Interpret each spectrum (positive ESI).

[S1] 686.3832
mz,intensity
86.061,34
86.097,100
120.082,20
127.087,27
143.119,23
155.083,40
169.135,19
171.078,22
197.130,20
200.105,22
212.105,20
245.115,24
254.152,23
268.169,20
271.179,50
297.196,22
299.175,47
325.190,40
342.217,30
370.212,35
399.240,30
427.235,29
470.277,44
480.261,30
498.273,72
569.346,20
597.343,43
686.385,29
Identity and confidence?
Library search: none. Formula: undetermined. Low-mass fragments fit 86.097 C5H12N+, 86.061 C4H8NO+. RT = 3.4 min

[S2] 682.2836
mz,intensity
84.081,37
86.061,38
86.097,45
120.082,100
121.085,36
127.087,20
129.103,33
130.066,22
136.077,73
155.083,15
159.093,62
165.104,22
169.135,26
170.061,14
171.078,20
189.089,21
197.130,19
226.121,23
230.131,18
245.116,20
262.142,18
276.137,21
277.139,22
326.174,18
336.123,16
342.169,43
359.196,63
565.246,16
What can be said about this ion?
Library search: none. Formula: undetermined. Low-mass fragments fit 86.097 C5H12N+, 86.061 C4H8NO+, 84.081 C5H10N+. RT = 3.4 min

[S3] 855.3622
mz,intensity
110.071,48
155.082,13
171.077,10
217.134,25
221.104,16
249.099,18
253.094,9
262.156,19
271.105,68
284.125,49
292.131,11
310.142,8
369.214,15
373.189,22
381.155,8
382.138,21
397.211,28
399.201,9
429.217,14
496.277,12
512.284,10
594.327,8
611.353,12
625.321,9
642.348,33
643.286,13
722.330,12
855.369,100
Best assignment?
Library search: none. Formula: undetermined. Low-mass fragments fit 171.077 C7H11N2O3+, 155.082 C7H11N2O2+, 110.071 C5H8N3+. RT = 3.4 min

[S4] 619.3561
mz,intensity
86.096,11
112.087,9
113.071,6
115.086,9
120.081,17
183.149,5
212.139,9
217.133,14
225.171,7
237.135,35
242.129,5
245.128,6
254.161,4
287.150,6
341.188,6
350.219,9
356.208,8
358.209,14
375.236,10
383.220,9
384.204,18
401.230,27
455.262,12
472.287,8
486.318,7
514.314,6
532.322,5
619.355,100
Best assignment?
Tentative composition C29H47N8O7+. RT = 3.4 min.
Peak formulas, by exact mass: 619.355: C29H47N8O7+ (precursor); 532.322: C26H42N7O5+ (loss of C3H5NO2); 514.314: C26H40N7O4+; 472.287: C20H38N7O6+; 455.262: C20H35N6O6+; 384.204: C20H26N5O3+; 375.236: C15H31N6O5+; 358.209: C15H28N5O5+; 350.219: C17H28N5O3+; 341.188: C9H25N8O6+; 245.128: C14H17N2O2+; 242.129: C14H16N3O+; 237.135: C11H17N4O2+; 225.171: C11H21N4O+; 217.133: C13H17N2O+; 212.139: C10H18N3O2+; 183.149: C10H19N2O+; 120.081: C8H10N+; 115.086: C5H11N2O+; 113.071: C5H9N2O+; 112.087: C5H10N3+; 86.096: C5H12N+

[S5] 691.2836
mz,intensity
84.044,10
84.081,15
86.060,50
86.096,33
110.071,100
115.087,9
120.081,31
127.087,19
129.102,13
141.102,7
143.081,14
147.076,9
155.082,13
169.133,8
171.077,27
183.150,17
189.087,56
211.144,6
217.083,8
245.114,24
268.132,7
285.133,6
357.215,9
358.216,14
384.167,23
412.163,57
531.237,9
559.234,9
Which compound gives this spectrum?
Tentative composition C33H39N8O9+. RT = 3.4 min.
Peak formulas, by exact mass: 384.167: C19H22N5O4+; 358.216: C25H28NO+; 285.133: C14H21O6+; 211.144: C11H19N2O2+; 189.087: C7H13N2O4+; 183.150: C10H19N2O+; 171.077: C7H11N2O3+; 169.133: C9H17N2O+; 155.082: C7H11N2O2+; 147.076: C5H11N2O3+; 143.081: C6H11N2O2+; 141.102: C7H13N2O+; 129.102: C6H13N2O+; 127.087: C6H11N2O+; 120.081: C8H10N+; 115.087: C5H11N2O+; 110.071: C5H8N3+; 86.096: C5H12N+; 86.060: C4H8NO+; 84.081: C5H10N+; 84.044: C4H6NO+

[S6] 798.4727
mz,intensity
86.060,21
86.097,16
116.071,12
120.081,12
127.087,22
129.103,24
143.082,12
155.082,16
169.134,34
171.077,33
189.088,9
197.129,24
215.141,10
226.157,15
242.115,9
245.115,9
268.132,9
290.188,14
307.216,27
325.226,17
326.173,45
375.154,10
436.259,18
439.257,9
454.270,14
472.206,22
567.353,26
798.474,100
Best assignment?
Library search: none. Formula: undetermined. Low-mass fragments fit 129.103 C6H13N2O+, 127.087 C6H11N2O+, 120.081 C8H10N+, 116.071 C5H10NO2+, 86.097 C5H12N+, 86.060 C4H8NO+. RT = 3.5 min

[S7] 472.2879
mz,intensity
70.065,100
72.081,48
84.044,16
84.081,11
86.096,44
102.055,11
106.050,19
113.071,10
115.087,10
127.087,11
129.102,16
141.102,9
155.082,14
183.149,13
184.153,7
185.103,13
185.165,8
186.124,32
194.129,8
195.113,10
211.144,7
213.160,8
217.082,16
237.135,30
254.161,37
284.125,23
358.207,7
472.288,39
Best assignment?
Ion C20H38N7O6+, likely [M+H]+ of C20H37N7O6; structure open. Class: Polypeptides. A better scan would help confirm this. RT = 3.5 min.
Peak formulas, by exact mass: 472.288: C20H38N7O6+ (precursor); 358.207: C15H28N5O5+; 284.125: C12H18N3O5+; 254.161: C11H20N5O2+; 237.135: C11H17N4O2+; 213.160: C11H21N2O2+; 211.144: C11H19N2O2+; 195.113: C10H15N2O2+; 194.129: C10H16N3O+; 186.124: C8H16N3O2+; 185.165: C10H21N2O+; 185.103: C7H13N4O2+; 183.149: C10H19N2O+; 155.082: C7H11N2O2+; 141.102: C7H13N2O+; 129.102: C6H13N2O+; 127.087: C6H11N2O+; 115.087: C5H11N2O+; 113.071: C5H9N2O+; 106.050: C3H8NO3+; 102.055: C4H8NO2+; 86.096: C5H12N+; 84.081: C5H10N+; 84.044: C4H6NO+; 72.081: C4H10N+; 70.065: C4H8N+

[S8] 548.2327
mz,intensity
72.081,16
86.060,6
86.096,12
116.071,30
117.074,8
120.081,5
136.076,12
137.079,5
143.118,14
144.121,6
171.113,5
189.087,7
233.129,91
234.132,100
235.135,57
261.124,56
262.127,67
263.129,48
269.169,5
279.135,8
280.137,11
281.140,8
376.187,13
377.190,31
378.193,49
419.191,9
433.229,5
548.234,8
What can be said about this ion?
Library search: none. Formula: undetermined. Low-mass fragments fit 143.118 C7H15N2O+, 136.076 C8H10NO+, 116.071 C5H10NO2+, 86.096 C5H12N+, 86.060 C4H8NO+, 72.081 C4H10N+. RT = 3.5 min

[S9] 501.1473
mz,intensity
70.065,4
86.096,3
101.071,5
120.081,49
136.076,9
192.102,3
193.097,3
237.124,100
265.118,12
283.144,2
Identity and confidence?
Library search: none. Tentative formulas, best first: C19H25N4O12+, score 0.21. Low-mass fragments fit 136.076 C8H10NO+, 120.081 C8H10N+. RT = 3.5 min

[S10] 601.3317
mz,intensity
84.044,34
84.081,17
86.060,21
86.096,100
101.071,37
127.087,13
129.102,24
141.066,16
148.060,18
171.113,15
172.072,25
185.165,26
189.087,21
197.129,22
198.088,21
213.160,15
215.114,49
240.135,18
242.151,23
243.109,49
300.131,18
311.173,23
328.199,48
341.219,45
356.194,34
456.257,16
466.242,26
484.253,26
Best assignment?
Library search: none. Formula: undetermined. Low-mass fragments fit 141.066 C6H9N2O2+, 129.102 C6H13N2O+, 127.087 C6H11N2O+, 101.071 C4H9N2O+, 86.096 C5H12N+, 86.060 C4H8NO+, 84.081 C5H10N+, 84.044 C4H6NO+. RT = 3.5 min

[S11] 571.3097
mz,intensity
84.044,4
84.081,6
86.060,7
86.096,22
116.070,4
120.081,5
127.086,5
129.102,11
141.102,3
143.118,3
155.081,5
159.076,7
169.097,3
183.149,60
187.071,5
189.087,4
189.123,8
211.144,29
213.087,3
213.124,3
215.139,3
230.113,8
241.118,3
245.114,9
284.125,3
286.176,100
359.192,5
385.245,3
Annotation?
Tentative composition C25H43N6O9+. RT = 3.5 min.
Peak formulas, by exact mass: 359.192: C15H27N4O6+; 286.176: C13H24N3O4+; 230.113: C9H16N3O4+; 211.144: C11H19N2O2+; 189.123: C8H17N2O3+; 189.087: C7H13N2O4+; 187.071: C7H11N2O4+; 183.149: C10H19N2O+; 159.076: C6H11N2O3+; 155.081: C7H11N2O2+; 129.102: C6H13N2O+; 127.086: C6H11N2O+; 120.081: C8H10N+; 116.070: C5H10NO2+; 86.096: C5H12N+; 86.060: C4H8NO+; 84.081: C5H10N+; 84.044: C4H6NO+

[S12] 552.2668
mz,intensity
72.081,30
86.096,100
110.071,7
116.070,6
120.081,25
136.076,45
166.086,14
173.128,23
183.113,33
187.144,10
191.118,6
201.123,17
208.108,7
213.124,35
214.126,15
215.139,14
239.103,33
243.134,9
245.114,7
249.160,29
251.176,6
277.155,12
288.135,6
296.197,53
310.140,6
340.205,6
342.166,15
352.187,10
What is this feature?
Tentative composition C25H38N5O9+. RT = 3.5 min.
Peak formulas, by exact mass: 352.187: C17H26N3O5+; 342.166: C15H24N3O6+; 310.140: C14H20N3O5+; 296.197: C15H26N3O3+; 288.135: C15H18N3O3+; 277.155: C15H21N2O3+; 251.176: C14H23N2O2+; 249.160: C14H21N2O2+; 245.114: C10H17N2O5+; 243.134: C11H19N2O4+; 239.103: C11H15N2O4+; 215.139: C10H19N2O3+; 213.124: C10H17N2O3+; 208.108: C10H14N3O2+; 201.123: C9H17N2O3+; 191.118: C11H15N2O+; 187.144: C9H19N2O2+; 183.113: C9H15N2O2+; 173.128: C8H17N2O2+; 166.086: C9H12NO2+; 136.076: C8H10NO+; 120.081: C8H10N+; 116.070: C5H10NO2+; 110.071: C5H8N3+; 86.096: C5H12N+; 72.081: C4H10N+

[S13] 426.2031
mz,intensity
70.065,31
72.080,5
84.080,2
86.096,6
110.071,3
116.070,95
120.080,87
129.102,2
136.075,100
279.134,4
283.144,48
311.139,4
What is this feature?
[M+H]+ of C23H27N3O5; a weak lead is Phe-Tyr-Pro, NC(Cc1ccccc1)C(=O)NC(Cc1ccc(O)cc1)C(=O)N1CCCC1C(=O)O or something close to it. Class: Carboxylic acids and derivatives. RT = 3.5 min.
Candidates for C23H27N3O5 [M+H]+, with the chance of each: 0.44 Phe-Tyr-Pro, NC(Cc1ccccc1)C(=O)NC(Cc1ccc(O)cc1)C(=O)N1CCCC1C(=O)O; 0.56 not listed
Peak formulas, by exact mass: 311.139: C18H19N2O3+; 283.144: C17H19N2O2+; 279.134: C14H19N2O4+; 136.075: C8H10NO+; 120.080: C8H10N+; 116.070: C5H10NO2+; 86.096: C5H12N+; 72.080: C4H10N+; 70.065: C4H8N+

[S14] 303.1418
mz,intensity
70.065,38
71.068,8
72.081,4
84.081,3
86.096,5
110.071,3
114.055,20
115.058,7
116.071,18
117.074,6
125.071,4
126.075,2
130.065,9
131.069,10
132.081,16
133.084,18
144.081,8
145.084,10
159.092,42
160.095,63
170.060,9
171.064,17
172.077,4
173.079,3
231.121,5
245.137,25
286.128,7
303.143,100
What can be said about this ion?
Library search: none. Formula: undetermined. Low-mass fragments fit 159.092 C10H11N2+, 144.081 C10H10N+, 132.081 C9H10N+, 130.065 C9H8N+, 125.071 C6H9N2O+, 116.071 C5H10NO2+, 114.055 C5H8NO2+, 86.096 C5H12N+, 84.081 C5H10N+, 72.081 C4H10N+, 70.065 C4H8N+. RT = 3.5 min

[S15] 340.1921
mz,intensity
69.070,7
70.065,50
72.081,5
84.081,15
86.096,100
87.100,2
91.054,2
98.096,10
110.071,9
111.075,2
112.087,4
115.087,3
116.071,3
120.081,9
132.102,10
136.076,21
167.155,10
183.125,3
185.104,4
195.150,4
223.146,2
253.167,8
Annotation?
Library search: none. Formula: undetermined. Low-mass fragments fit 167.155 C10H19N2+, 136.076 C8H10NO+, 132.102 C6H14NO2+, 120.081 C8H10N+, 110.071 C5H8N3+, 98.096 C6H12N+, 86.096 C5H12N+, 84.081 C5H10N+, 70.065 C4H8N+, 69.070 C5H9+. RT = 3.5 min

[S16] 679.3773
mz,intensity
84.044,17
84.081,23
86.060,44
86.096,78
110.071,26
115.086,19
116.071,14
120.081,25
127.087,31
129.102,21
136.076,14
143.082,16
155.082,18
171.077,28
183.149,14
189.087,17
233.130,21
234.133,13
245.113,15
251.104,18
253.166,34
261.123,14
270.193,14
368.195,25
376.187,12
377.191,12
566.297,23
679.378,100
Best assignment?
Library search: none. Formula: undetermined. Low-mass fragments fit 171.077 C7H11N2O3+, 155.082 C7H11N2O2+, 136.076 C8H10NO+, 129.102 C6H13N2O+, 127.087 C6H11N2O+, 120.081 C8H10N+, 116.071 C5H10NO2+, 115.086 C5H11N2O+, 110.071 C5H8N3+, 86.096 C5H12N+, 86.060 C4H8NO+, 84.081 C5H10N+, 84.044 C4H6NO+. RT = 3.5 min

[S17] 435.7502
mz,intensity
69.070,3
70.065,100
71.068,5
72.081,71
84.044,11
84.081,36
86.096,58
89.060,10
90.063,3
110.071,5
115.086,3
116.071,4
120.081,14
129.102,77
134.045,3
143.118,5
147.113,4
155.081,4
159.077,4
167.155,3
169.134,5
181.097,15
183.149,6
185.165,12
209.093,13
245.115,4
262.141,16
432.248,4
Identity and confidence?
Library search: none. Formula: undetermined. Low-mass fragments fit 143.118 C7H15N2O+, 129.102 C6H13N2O+, 120.081 C8H10N+, 89.060 C4H9O2+, 86.096 C5H12N+, 84.081 C5H10N+, 84.044 C4H6NO+, 72.081 C4H10N+, 70.065 C4H8N+. RT = 3.6 min

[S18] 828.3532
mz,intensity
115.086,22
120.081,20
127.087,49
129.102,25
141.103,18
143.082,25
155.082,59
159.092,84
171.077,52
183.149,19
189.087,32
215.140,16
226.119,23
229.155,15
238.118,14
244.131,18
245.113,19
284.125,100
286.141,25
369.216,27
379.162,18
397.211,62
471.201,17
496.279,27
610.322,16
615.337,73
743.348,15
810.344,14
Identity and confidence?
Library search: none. Formula: undetermined. Precursor loses H2O to 810.344. Low-mass fragments fit 171.077 C7H11N2O3+, 159.092 C10H11N2+, 155.082 C7H11N2O2+, 143.082 C6H11N2O2+, 141.103 C7H13N2O+, 129.102 C6H13N2O+, 127.087 C6H11N2O+, 120.081 C8H10N+, 115.086 C5H11N2O+. RT = 3.6 min

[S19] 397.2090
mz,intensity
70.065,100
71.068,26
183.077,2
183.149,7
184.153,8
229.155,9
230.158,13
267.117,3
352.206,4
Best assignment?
Ion C18H29N4O6+, likely [M+H]+ of C18H28N4O6; structure open. Class: Polypeptides. RT = 3.6 min.
Candidates for C18H28N4O6 [M+H]+, with the chance of each: 0.10 CCC(C)C(NC(=O)C1CCCN1C(=O)CNC(=O)C1CCC(=O)N1)C(=O)O (in silico); 0.04 CC(C)CC(NC(=O)C1CCCN1C(=O)CNC(=O)C1CCC(=O)N1)C(=O)O (in silico); 0.86 not listed
Peak formulas, by exact mass: 229.155: C11H21N2O3+; 183.149: C10H19N2O+; 70.065: C4H8N+

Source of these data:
Organism or sample type: Burkholderia
Acquired on: Orbitrap ID-X
Medium: M20
Method: Orbitrap ID-X LC-MS/MS
Extract: XAD resin
Study: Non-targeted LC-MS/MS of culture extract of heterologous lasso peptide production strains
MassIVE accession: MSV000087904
